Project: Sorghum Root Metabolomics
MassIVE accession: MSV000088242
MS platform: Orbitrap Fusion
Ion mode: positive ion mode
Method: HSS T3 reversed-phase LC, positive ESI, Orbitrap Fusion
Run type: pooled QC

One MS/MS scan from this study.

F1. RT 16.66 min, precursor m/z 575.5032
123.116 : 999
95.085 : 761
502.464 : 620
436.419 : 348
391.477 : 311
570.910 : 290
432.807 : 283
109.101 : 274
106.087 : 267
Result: Tentative composition C37H67O4+.
